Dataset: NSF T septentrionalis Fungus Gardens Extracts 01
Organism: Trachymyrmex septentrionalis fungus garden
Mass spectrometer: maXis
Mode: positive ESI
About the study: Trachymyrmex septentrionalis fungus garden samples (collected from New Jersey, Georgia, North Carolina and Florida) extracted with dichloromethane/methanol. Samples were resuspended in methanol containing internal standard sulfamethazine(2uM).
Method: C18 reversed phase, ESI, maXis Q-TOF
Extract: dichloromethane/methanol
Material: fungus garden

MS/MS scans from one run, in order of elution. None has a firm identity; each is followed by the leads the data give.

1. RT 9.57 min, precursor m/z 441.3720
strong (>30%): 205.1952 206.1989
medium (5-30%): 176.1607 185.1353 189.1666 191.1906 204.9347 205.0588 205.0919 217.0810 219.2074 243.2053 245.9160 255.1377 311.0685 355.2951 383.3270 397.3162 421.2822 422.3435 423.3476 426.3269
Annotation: The ion is C30H49O2+. Some main peaks are unassigned, so the spectrum may be mixed.

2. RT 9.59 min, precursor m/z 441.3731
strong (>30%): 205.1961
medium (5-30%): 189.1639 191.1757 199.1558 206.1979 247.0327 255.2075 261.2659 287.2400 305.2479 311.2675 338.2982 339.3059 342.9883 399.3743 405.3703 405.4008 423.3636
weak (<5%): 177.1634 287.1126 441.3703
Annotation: Best ion formula, uncertain: C30H49O2+.

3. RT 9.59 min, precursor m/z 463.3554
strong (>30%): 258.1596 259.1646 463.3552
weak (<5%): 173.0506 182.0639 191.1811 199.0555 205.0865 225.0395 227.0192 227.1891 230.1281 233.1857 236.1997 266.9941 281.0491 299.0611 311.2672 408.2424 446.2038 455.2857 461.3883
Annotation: Best ion formula, uncertain: C30H48NaO2+. Another ion of the same compound would help confirm this. Estimated probability 0.89.
Fragment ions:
  463.3552 precursor
  258.1596 C15H23NaO2+•

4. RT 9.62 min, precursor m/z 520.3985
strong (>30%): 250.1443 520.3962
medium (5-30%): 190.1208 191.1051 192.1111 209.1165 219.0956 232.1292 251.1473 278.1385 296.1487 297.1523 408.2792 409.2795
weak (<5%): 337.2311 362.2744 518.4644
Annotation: Best ion formula, uncertain: C31H54NO5+. A better scan would help confirm this. Estimated probability 0.77.
Fragment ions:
  520.3962 precursor
  296.1487 C15H22NO5+
  278.1385 C15H20NO4+
  250.1443 C14H20NO3+
  209.1165 C12H17O3+

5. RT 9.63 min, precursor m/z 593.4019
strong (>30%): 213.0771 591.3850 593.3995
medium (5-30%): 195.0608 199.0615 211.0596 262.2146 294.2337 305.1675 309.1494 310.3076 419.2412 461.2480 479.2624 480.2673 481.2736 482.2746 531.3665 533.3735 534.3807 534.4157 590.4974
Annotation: Best ion formula, uncertain: C32H58NaO8+. A better scan would help confirm this.

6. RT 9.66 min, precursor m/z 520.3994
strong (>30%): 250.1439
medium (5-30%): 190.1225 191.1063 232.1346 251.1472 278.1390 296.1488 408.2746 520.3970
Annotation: Best ion formula, uncertain: C31H54NO5+. A better scan would help confirm this. Estimated probability 0.74.
Fragment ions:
  520.3970 precursor
  408.2746 C23H38NO5+ loss of C8H16
  296.1488 C15H22NO5+
  278.1390 C15H20NO4+
  250.1439 C14H20NO3+
  191.1063 C12H15O2+
  190.1225 C12H16NO+

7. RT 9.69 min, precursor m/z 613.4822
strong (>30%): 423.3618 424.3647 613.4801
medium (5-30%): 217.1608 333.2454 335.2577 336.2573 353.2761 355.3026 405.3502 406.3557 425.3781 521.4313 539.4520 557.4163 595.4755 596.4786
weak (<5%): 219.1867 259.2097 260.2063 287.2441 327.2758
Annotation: Ion C39H65O5+, likely [M+H]+ of C39H64O5; structure open. A better scan would help confirm this. Estimated probability 0.78.
Fragment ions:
  613.4801 precursor
  425.3781 C30H49O+ loss of C9H16O4
  423.3618 C30H47O+ loss of C9H18O4
  405.3502 C30H45+
  335.2577 C21H35O3+

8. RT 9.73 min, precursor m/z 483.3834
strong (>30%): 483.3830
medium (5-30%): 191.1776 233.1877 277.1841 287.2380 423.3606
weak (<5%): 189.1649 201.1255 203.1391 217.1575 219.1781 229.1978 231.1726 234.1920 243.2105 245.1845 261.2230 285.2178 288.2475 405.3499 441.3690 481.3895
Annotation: Best ion formula, uncertain: C32H51O3+.

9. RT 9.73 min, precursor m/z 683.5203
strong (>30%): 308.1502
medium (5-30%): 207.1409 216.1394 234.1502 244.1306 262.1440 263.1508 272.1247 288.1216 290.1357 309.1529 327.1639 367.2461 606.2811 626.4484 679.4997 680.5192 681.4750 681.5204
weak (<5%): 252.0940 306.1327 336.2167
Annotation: Best ion formula, uncertain: C38H71N2O8+. Another ion of the same compound would help confirm this. Estimated probability 0.72.
Fragment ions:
  367.2461 C21H35O5+
  336.2167 C19H30NO4+
  308.1502 C16H22NO5+
  306.1327 C16H20NO5+
  288.1216 C16H18NO4+
  272.1247 C13H20O6+•
  262.1440 C15H20NO3+

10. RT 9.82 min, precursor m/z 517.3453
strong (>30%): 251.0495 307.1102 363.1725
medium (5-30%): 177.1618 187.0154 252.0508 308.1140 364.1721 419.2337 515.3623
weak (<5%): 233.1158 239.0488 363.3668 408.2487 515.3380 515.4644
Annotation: Ion C31H50O4P+, likely [M+H]+ of C31H49O4P; structure open. A better scan would help confirm this. Estimated probability 0.88.
Fragment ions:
  419.2337 C24H36O4P+ loss of C7H14
  363.1725 C20H28O4P+ loss of C11H22
  307.1102 C16H20O4P+
  187.0154 C7H8O4P+
Ranked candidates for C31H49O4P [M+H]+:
  CC(C)OP(=O)(Oc1ccc(C(C)(C)C)cc1C(C)(C)C)Oc1ccc(C(C)(C)C)cc1C(C)(C)C (in silico): 0.13
  CCCOP(=O)(Oc1ccc(C(C)(C)C)cc1C(C)(C)C)Oc1ccc(C(C)(C)C)cc1C(C)(C)C (in silico): 0.06
  not listed: 0.81

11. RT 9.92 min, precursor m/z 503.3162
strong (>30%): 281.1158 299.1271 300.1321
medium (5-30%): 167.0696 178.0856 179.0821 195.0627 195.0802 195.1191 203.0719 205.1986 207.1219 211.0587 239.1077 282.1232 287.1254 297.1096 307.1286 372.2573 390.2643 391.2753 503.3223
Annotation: Best ion formula, uncertain: C33H43O4+. Estimated probability 0.64.
Fragment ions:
  299.1271 C18H19O4+
  281.1158 C18H17O3+
  195.0802 C14H11O+
  167.0696 C9H11O3+

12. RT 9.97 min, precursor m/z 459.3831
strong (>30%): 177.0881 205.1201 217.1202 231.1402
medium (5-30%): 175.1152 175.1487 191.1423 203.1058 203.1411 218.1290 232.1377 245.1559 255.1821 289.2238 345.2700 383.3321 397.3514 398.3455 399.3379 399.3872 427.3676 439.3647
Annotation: Best ion formula, uncertain: C30H51O3+.

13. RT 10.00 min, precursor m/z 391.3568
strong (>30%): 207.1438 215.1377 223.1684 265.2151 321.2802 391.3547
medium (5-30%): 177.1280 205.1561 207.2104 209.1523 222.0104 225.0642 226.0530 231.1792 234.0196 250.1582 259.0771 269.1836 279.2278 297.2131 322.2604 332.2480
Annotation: Best ion formula, uncertain: C26H47O2+. Some main peaks are unassigned, so the spectrum may be mixed.

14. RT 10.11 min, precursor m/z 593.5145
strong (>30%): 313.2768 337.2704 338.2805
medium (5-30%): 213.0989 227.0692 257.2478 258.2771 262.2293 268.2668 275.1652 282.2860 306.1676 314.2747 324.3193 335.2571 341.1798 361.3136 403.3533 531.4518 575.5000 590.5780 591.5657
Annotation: Best ion formula, uncertain: C37H69O5+.

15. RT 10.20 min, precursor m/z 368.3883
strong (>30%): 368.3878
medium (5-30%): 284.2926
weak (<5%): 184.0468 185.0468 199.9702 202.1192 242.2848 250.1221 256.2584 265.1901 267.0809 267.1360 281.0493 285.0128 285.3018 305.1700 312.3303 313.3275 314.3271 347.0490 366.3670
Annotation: The ion is C24H50NO+. A better scan would help confirm this.

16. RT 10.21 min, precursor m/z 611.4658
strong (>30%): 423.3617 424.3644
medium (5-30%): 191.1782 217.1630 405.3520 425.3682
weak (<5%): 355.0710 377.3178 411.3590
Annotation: Ion C39H63O5+, likely [M+H]+ of C39H62O5; structure open. Class: Prenol lipids. A better scan would help confirm this. Estimated probability 0.83.
Fragment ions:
  423.3617 C30H47O+ loss of C9H16O4
  405.3520 C30H45+

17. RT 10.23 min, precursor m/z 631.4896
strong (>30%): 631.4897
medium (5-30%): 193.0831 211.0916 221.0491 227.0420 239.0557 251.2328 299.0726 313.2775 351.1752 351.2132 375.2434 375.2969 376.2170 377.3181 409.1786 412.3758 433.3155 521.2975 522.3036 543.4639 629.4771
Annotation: Best ion formula, uncertain: C37H68NaO6+. Another ion of the same compound would help confirm this.

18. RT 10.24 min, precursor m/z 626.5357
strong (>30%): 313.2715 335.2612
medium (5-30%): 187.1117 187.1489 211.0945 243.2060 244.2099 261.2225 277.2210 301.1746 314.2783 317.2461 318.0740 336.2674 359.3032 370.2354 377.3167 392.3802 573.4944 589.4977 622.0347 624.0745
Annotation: Best ion formula, uncertain: C37H72NO6+.

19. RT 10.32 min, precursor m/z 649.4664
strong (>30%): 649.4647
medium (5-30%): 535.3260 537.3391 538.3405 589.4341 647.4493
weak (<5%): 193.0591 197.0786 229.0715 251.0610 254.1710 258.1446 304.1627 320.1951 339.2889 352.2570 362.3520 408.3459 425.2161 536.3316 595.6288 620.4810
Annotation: Best ion formula, uncertain: C36H66NaO8+. Another ion of the same compound would help confirm this.

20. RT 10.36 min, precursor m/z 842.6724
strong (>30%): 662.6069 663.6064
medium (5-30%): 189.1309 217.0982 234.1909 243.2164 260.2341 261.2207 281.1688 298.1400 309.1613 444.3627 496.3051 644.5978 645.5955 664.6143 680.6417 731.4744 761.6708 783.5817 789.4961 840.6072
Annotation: Ion C48H92NO10+, likely [M+H]+ of C48H91NO10; structure open. Class: Sphingolipids. Estimated probability 0.74.
Fragment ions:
  663.6064 C46H79O2+ loss of C2H13NO8
  662.6069 C42H80NO4+ loss of C6H12O6
  645.5955 C46H77O+ loss of C2H15NO9
  644.5978 C42H78NO3+ loss of C6H14O7
  444.3627 C32H46N+
  261.2207 C18H29O+

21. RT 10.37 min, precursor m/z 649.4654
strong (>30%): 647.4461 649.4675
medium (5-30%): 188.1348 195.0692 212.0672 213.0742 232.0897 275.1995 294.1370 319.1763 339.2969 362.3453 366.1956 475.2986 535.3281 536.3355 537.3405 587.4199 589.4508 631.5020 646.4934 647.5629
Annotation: Best ion formula, uncertain: C36H66NaO8+. Another ion of the same compound would help confirm this.

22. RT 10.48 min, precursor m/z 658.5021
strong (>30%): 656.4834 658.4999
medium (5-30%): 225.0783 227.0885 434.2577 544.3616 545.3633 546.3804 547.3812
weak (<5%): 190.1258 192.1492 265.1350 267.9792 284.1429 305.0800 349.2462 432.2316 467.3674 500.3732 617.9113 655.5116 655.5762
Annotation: Best ion formula, uncertain: C38H69NNaO6+. Another ion of the same compound would help confirm this.
